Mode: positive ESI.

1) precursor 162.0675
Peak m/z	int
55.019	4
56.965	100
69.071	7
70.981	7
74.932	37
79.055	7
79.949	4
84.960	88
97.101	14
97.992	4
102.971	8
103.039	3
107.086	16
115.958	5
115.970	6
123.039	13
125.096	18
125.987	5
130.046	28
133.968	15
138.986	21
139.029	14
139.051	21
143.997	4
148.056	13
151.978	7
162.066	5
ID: Small ions: 97.101 C7H13+, 79.055 C6H7+, 69.071 C5H9+. Formula: undetermined. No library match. Observed at 4.3 min.

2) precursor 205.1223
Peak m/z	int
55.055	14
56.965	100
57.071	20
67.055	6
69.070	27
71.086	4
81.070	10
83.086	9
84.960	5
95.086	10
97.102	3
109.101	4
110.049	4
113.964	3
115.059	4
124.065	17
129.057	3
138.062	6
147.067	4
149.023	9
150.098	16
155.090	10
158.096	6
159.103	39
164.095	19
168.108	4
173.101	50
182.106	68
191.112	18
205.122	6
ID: Tentative composition C13H17O2+. Much of the strong signal is not assigned to this ion. Observed at 5.3 min.

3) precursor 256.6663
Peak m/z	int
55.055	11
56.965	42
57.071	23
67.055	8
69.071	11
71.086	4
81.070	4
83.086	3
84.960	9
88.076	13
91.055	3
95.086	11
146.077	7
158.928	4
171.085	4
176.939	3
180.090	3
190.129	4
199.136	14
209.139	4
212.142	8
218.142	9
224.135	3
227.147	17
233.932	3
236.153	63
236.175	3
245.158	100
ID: Small ions: 55.055 C4H7+. Formula: undetermined. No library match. Observed at 5.6 min.

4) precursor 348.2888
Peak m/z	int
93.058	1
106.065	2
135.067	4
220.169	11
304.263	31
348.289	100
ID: Tentative composition C22H38NO2+. Observed at 5.7 min.
Assigned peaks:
- 348.289 = C22H38NO2+ precursor
- 304.263 = C20H34NO+
- 220.169 = C14H22NO+
- 135.067 = C8H9NO+•
- 106.065 = C7H8N+

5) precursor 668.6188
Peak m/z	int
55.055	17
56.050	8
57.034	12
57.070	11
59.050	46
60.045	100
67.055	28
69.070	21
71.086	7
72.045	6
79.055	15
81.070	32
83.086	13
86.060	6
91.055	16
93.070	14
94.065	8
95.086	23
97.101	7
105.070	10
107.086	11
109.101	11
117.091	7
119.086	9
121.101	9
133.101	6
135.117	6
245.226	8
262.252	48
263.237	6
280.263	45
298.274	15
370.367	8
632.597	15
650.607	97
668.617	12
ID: C41H82NO5+; most likely C41H81NO5 as [M+H]+. No structure assigned. Observed at 9.7 min.
Assigned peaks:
- 668.617 = C41H82NO5+ precursor
- 650.607 = C41H80NO4+
- 632.597 = C41H78NO3+
- 370.367 = C23H48NO2+
- 298.274 = C18H36NO2+
- 263.237 = C18H31O+
- 262.252 = C18H32N+
- 135.117 = C10H15+
- 133.101 = C10H13+
- 121.101 = C9H13+
- 119.086 = C9H11+
- 117.091 = C6H13O2+
- 109.101 = C8H13+
- 107.086 = C8H11+
- 105.070 = C8H9+
- 97.101 = C7H13+
- 95.086 = C7H11+
- 94.065 = C6H8N+
- 93.070 = C7H9+
- 91.055 = C7H7+
- 86.060 = C4H8NO+
- 83.086 = C6H11+
- 81.070 = C6H9+
- 79.055 = C6H7+
- 72.045 = C3H6NO+
- 71.086 = C5H11+
- 69.070 = C5H9+
- 67.055 = C5H7+
- 60.045 = C2H6NO+
- 59.050 = C3H7O+
- 57.070 = C4H9+
- 57.034 = C3H5O+
- 56.050 = C3H6N+
- 55.055 = C4H7+

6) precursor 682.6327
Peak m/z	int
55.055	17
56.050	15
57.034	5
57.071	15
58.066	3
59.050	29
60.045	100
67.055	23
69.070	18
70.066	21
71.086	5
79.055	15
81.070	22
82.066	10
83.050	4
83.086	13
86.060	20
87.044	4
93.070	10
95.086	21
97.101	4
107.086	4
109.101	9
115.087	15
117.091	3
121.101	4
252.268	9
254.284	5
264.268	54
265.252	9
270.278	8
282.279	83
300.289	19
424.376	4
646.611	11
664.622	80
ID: A weak lead: Cer 42:1;O4, C42H83NO5, [M+H]+. Observed at 9.7 min.
Assigned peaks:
- 664.622 = C42H82NO4+
- 282.279 = C18H36NO+
- 264.268 = C18H34N+
- 254.284 = C17H36N+
- 252.268 = C17H34N+
- 121.101 = C9H13+
- 109.101 = C8H13+
- 107.086 = C8H11+
- 95.086 = C7H11+
- 93.070 = C7H9+
- 87.044 = C4H7O2+
- 86.060 = C4H8NO+
- 83.086 = C6H11+
- 83.050 = C5H7O+
- 82.066 = C5H8N+
- 81.070 = C6H9+
- 79.055 = C6H7+
- 71.086 = C5H11+
- 70.066 = C4H8N+
- 69.070 = C5H9+
- 67.055 = C5H7+
- 60.045 = C2H6NO+
- 59.050 = C3H7O+
- 57.071 = C4H9+
- 57.034 = C3H5O+
- 56.050 = C3H6N+
- 55.055 = C4H7+

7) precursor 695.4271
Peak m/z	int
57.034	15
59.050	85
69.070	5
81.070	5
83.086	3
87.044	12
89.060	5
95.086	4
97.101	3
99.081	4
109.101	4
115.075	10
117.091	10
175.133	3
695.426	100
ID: Small ions: 117.091 C6H13O2+, 115.075 C6H11O2+, 89.060 C4H9O2+, 87.044 C4H7O2+, 81.070 C6H9+, 69.070 C5H9+, 59.050 C3H7O+, 57.034 C3H5O+. Tentative formulas, best first: C38H64O9P+, score 0.30; C40H59N2O8+, score 0.18. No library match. Observed at 9.8 min.

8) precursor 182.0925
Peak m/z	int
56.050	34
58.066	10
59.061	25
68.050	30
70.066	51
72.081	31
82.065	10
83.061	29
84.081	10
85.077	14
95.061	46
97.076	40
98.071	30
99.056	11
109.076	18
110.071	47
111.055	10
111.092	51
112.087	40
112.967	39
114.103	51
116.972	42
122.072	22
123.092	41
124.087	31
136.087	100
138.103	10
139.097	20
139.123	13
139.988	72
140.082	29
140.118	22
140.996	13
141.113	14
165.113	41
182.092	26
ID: Tentative composition C8H12N3O2+. Observed at 10.2 min.
Assigned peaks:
- 182.092 = C8H12N3O2+ precursor
- 140.082 = C6H10N3O+
- 138.103 = C7H12N3+
- 136.087 = C7H10N3+
- 124.087 = C6H10N3+
- 123.092 = C7H11N2+
- 122.072 = C6H8N3+
- 112.087 = C5H10N3+
- 111.092 = C6H11N2+
- 111.055 = C5H7N2O+
- 110.071 = C5H8N3+
- 109.076 = C6H9N2+
- 99.056 = C4H7N2O+
- 98.071 = C4H8N3+
- 97.076 = C5H9N2+
- 95.061 = C5H7N2+
- 85.077 = C4H9N2+
- 84.081 = C5H10N+
- 83.061 = C4H7N2+
- 82.065 = C5H8N+
- 72.081 = C4H10N+
- 70.066 = C4H8N+
- 68.050 = C4H6N+
- 59.061 = C2H7N2+
- 58.066 = C3H8N+
- 56.050 = C3H6N+
Chance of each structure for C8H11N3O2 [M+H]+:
- 15% CC(=O)C(=O)NCCc1cnc[nH]1 (in silico)
- 6% 2-(ethenylamino)-3-(1H-imidazol-5-yl)propanoic acid, C=CNC(Cc1cnc[nH]1)C(=O)O
- 79% something else

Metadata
Mass spectrometer: Q Exactive Plus
Material: backyard soil
Method: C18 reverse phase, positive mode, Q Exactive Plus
State: OK
Extract: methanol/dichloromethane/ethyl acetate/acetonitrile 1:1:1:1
Setting: city: Binger
Study: Universtiy of Oklahoma USA soils 2019
Tags: soil, citizen science
